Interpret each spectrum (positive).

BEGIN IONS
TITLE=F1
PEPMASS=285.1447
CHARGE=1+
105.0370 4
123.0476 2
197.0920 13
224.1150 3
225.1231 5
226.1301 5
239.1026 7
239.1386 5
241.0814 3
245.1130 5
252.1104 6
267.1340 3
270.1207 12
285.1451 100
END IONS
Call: Fragments: 245.1130 C10H17N2O5+, 241.0814 C10H13N2O5+, 239.1386 C12H19N2O3+, 239.1026 C11H15N2O4+, 225.1231 C11H17N2O3+, 197.0920 C9H13N2O3+. Likely Palythene, CC=CNC1=C(OC)C(=NCC(=O)O)CC(O)(CO)C1 (C13H20N2O5, [M+H]+). Class: Carboxylic acids and derivatives. Retention 0.7 min.
Structure candidates for C13H20N2O5 [M+H]+, most likely first: Palythene, CC=CNC1=C(OC)C(=NCC(=O)O)CC(O)(CO)C1 (0.74); none of these (0.26)

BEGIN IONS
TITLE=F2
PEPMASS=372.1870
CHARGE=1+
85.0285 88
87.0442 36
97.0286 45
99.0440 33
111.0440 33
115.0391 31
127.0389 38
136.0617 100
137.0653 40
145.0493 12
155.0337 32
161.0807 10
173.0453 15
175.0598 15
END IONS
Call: Likely formula C14H26O10 ([M+NH4]+, ion C14H30NO10+). Class: Organooxygen compounds. A better scan would help confirm this. Retention 0.8 min.

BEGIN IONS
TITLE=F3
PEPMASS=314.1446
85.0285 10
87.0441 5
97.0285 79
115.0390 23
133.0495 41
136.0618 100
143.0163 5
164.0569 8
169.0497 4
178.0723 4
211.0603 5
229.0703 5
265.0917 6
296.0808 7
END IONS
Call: Assigned ions: 133.0495 C5H9O4+, 115.0390 C5H7O3+, 97.0285 C5H5O2+, 85.0285 C4H5O2+. Likely formula C11H20O9 ([M+NH4]+, ion C11H24NO9+). Class: Organooxygen compounds. Retention 0.9 min.

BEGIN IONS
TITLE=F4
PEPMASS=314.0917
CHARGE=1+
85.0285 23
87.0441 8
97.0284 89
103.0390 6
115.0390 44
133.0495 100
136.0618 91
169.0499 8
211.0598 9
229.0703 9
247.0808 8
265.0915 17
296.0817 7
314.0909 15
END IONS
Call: Main product ions: 136.0618 C5H6N5+, 133.0495 C5H9O4+, 97.0284 C5H5O2+. Tentatively 5'-Deoxy-5'-(methylsulfinyl)adenosine, C[S+]([O-])CC1OC(n2cnc3c(N)ncnc32)C(O)C1O or a related isomer (C11H15N5O4S, [M+H]+). Retention 0.9 min.
Structure candidates for C11H15N5O4S [M+H]+, most likely first: 5'-Deoxy-5'-(methylsulfinyl)adenosine, C[S+]([O-])CC1OC(n2cnc3c(N)ncnc32)C(O)C1O (0.10); none of these (0.90)

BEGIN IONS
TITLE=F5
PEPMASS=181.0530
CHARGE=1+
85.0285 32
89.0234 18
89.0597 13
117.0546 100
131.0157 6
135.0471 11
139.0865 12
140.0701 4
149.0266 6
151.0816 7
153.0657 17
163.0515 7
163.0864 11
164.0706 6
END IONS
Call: Fragment formulas: 117.0546 C5H9O3+, 85.0285 C4H5O2+. Likely formula C6H12O4S ([M+H]+, ion C6H13O4S+). Retention 1.0 min.

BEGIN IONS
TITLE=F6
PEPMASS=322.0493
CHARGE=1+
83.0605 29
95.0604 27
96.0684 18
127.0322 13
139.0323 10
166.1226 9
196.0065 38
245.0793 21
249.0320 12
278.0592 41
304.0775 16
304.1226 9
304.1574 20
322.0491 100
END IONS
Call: Tentative formulas, best first: C13H12N3O5S+ (81% of fragment height). If right, neutral C13H11N3O5S, [M+H]+. Assuming C13H12N3O5S+: fragments: 278.0592 C12H12N3O3S+, 196.0065 C8H6NO3S+. Neutral losses: CO2 to 278.0592. Retention 1.6 min.

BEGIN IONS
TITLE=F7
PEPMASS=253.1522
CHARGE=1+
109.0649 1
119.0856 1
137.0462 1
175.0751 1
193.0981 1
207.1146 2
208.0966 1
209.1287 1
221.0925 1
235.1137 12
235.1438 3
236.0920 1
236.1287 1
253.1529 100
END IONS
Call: Ion formula C11H22N2NaO3+; adduct and structure open. Another ion of the same compound would help confirm this. Retention 2.2 min.

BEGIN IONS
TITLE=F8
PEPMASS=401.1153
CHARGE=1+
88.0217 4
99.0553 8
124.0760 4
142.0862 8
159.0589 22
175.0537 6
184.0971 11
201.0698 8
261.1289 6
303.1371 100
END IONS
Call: Assigned ions: 303.1371 C13H23N2O4S+, 159.0589 C6H11N2OS+. Tentatively S-acetylphosphopantotheine, CC(=O)SCCNC(=O)CCNC(=O)C(O)C(C)(C)COP(=O)(O)O (C13H25N2O8PS, [M+H]+). Class: Carboxylic acids and derivatives. Retention 2.7 min.
Structure candidates for C13H25N2O8PS [M+H]+, most likely first: S-acetylphosphopantotheine, CC(=O)SCCNC(=O)CCNC(=O)C(O)C(C)(C)COP(=O)(O)O (0.70); none of these (0.30)

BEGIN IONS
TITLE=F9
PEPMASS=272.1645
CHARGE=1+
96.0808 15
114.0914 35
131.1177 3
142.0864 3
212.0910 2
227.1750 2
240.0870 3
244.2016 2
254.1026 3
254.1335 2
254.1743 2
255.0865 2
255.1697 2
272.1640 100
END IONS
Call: Fragments: 142.0864 C7H12NO2+, 114.0914 C6H12NO+, 96.0808 C6H10N+. Likely formula C17H21NO2 ([M+H]+, ion C17H22NO2+). Retention 2.8 min.

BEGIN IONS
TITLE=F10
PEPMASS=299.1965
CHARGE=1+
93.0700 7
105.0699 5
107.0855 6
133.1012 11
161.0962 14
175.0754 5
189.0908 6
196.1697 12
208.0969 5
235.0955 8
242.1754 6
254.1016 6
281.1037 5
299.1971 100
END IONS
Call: Tentative formulas, best first: C15H27N2O4+ (59% of fragment height). By mass alone: 133.1012 C10H13+, 107.0855 C8H11+, 93.0700 C7H9+. Retention 3.3 min.

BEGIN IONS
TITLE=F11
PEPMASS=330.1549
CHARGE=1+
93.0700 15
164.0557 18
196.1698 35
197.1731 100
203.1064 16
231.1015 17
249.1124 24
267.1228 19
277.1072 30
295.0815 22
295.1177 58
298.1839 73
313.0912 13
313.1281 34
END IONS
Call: Fragments: 313.1281 C15H21O7+, 295.1177 C15H19O6+, 277.1072 C15H17O5+, 196.1698 C12H22NO+. Best ion formula, uncertain: C15H24NO7+. Retention 3.5 min.

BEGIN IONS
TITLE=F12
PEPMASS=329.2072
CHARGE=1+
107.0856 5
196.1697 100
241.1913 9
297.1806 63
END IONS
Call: Tentative formulas, best first: C16H29N2O5+ (69% of fragment height). If right, neutral C16H28N2O5, [M+H]+. Assuming C16H29N2O5+: peaks explained: 297.1806 C15H25N2O4+, 241.1913 C13H25N2O2+, 196.1697 C12H22NO+, 107.0856 C8H11+. Neutral losses: CH4O to 297.1806. Retention 3.5 min.

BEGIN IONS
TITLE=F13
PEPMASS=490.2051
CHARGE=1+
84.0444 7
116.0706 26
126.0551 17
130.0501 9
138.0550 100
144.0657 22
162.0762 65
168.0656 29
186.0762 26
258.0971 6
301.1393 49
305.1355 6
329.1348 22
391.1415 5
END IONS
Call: Main product ions: 162.0762 C6H12NO4+, 138.0550 C7H8NO2+. Likely formula C20H31N3O11 ([M+H]+, ion C20H32N3O11+). Class: Carboxylic acids and derivatives. Retention 3.6 min.
Structure candidates for C20H31N3O11 [M+H]+, most likely first: COC(=O)CCC(NC(=O)C(C)NC(=O)C(C)OC1C(O)C2COC(O2)C1NC(C)=O)C(=O)O (in silico) (0.13); none of these (0.87)

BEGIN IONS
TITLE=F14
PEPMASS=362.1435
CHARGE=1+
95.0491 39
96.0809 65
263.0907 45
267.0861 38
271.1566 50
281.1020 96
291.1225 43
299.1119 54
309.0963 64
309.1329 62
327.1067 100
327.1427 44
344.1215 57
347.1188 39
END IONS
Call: Tentative formulas, best first: C15H24NO9+ (65% of fragment height). Neutral losses: H2O + NH3 to 327.1067. By mass alone: 96.0809 C6H10N+, 95.0491 C6H7O+. Retention 3.6 min.

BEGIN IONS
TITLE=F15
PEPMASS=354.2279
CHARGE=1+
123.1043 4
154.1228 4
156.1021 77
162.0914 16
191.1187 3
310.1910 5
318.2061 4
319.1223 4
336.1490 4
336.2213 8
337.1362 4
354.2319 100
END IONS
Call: Tentative formulas, best first: C19H32NO5+ (52% of fragment height). If right, neutral C19H31NO5, [M+H]+. Assuming C19H32NO5+: fragments: 318.2061 C19H28NO3+, 162.0914 C10H12NO+, 156.1021 C8H14NO2+, 154.1228 C9H16NO+. Retention 3.7 min.

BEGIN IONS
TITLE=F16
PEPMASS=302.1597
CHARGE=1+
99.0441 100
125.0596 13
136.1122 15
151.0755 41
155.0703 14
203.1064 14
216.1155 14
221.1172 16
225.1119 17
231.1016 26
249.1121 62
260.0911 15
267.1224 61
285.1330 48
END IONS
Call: Tentative formulas, best first: C14H24NO6+ (75% of fragment height). If right, neutral C14H20O6, [M+NH4]+. Assuming C14H24NO6+: main product ions: 285.1330 C14H21O6+, 267.1224 C14H19O5+, 249.1121 C14H17O4+, 99.0441 C5H7O2+. Neutral losses: NH3 to 285.1330, H2O + NH3 to 267.1224. Retention 3.7 min.

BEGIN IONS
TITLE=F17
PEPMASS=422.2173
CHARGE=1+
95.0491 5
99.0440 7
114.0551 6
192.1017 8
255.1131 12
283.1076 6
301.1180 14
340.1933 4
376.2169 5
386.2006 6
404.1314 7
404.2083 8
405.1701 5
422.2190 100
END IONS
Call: Assigned ions: 404.2083 C22H30NO6+, 192.1017 C11H14NO2+, 114.0551 C5H8NO2+, 99.0440 C5H7O2+. Best ion formula, uncertain: C22H32NO7+. Retention 3.7 min.

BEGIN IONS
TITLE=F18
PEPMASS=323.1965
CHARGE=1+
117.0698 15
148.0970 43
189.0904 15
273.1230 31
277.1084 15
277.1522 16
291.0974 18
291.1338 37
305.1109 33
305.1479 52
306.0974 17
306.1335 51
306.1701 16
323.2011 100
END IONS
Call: Neutral losses: NH3 to 306.1701. By mass alone: 148.0970 C6H14NO3+, 117.0698 C9H9+. Retention 3.8 min.

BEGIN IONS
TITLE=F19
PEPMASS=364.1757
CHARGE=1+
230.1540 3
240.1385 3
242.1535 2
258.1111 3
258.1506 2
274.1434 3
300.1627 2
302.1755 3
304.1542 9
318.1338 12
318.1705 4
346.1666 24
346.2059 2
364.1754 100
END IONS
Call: Main product ions: 318.1705 C18H24NO4+, 318.1338 C17H20NO5+, 304.1542 C17H22NO4+, 302.1755 C18H24NO3+, 274.1434 C16H20NO3+, 240.1385 C16H18NO+. Likely formula C19H25NO6 ([M+H]+, ion C19H26NO6+). Retention 3.8 min.

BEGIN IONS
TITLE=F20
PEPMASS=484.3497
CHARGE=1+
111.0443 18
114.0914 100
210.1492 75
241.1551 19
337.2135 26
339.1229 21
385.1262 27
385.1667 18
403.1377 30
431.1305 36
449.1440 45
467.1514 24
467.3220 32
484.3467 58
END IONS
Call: Likely formula C24H45N5O5 ([M+H]+, ion C24H46N5O5+). A better scan would help confirm this. Retention 4.0 min.

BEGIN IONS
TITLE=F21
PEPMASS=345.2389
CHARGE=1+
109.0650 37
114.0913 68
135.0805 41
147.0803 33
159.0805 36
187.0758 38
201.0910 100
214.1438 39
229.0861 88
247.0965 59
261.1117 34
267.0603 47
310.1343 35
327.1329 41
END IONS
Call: Likely formula C17H32N2O5 ([M+H]+, ion C17H33N2O5+). Class: Fatty Acyls. A better scan would help confirm this. Retention 4.0 min.

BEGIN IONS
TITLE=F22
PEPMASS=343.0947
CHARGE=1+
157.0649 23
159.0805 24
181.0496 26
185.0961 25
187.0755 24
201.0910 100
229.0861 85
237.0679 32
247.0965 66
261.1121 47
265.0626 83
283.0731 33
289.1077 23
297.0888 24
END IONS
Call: Fragments: 283.0731 C14H16ClO4+, 265.0626 C14H14ClO3+, 261.1121 C15H17O4+, 247.0965 C14H15O4+, 229.0861 C14H13O3+, 201.0910 C13H13O2+. Likely formula C16H19ClO6 ([M+H]+, ion C16H20ClO6+). Retention 4.1 min.

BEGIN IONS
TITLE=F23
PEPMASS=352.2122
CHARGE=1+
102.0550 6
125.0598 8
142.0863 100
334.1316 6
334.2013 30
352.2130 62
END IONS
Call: Best ion formula, uncertain: C19H30NO5+. Retention 4.1 min.

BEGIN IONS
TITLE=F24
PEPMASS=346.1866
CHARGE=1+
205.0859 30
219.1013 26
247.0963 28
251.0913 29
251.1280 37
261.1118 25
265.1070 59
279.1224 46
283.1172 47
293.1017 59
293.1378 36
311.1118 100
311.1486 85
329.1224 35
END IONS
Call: Fragments: 311.1486 C16H23O6+, 283.1172 C14H19O6+, 265.1070 C14H17O5+. Likely formula C16H24O7 ([M+NH4]+, ion C16H28NO7+). Retention 4.1 min.

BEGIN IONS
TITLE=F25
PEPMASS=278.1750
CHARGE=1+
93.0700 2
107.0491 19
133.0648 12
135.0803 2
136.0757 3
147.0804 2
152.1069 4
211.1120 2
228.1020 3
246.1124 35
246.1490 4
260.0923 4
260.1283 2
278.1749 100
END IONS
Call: Assigned ions: 246.1490 C15H20NO2+, 152.1069 C9H14NO+, 133.0648 C9H9O+, 107.0491 C7H7O+. Best ion formula, uncertain: C16H24NO3+. Retention 4.1 min.

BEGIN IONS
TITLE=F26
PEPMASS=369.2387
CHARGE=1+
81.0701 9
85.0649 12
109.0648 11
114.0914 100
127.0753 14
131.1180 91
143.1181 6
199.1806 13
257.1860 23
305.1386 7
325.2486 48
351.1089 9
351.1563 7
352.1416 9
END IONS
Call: Tentative formulas, best first: C19H33N2O5+ (70% of fragment height). Neutral losses: CO2 to 325.2486. By mass alone: 131.1180 C6H15N2O+, 127.0753 C7H11O2+, 114.0914 C6H12NO+. Retention 4.2 min.

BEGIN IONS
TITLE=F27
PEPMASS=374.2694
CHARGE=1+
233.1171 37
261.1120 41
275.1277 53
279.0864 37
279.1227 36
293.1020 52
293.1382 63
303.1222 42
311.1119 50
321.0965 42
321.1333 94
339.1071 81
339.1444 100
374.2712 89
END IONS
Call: No annotation. Retention 4.5 min.

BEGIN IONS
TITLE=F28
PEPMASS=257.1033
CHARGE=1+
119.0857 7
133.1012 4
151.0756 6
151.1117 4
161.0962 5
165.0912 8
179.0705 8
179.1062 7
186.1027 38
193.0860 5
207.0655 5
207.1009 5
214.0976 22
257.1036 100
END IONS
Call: Peaks explained: 214.0976 C12H12N3O+, 186.1027 C11H12N3+, 119.0857 C9H11+. Tentatively Lumiflavin, Cc1cc2nc3c(O)nc(=O)nc-3n(C)c2cc1C or a related isomer (C13H12N4O2, [M+H]+). Retention 4.5 min.
Structure candidates for C13H12N4O2 [M+H]+, most likely first: Lumiflavin, Cc1cc2nc3c(O)nc(=O)nc-3n(C)c2cc1C (0.18); none of these (0.82)

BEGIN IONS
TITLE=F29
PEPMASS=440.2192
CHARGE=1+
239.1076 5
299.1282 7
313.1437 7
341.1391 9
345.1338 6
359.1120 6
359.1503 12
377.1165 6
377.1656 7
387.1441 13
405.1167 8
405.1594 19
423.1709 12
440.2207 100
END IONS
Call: No confident match or formula. Retention 4.6 min.

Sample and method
Source given for the study: environmental samples
MS platform: Q Exactive
Study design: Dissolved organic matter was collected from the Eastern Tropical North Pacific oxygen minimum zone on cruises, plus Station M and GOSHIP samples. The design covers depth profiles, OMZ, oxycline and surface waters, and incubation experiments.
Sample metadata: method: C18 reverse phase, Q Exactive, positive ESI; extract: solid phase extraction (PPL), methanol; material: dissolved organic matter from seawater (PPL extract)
Dataset: Lab ETNP 2017 and 2018
MassIVE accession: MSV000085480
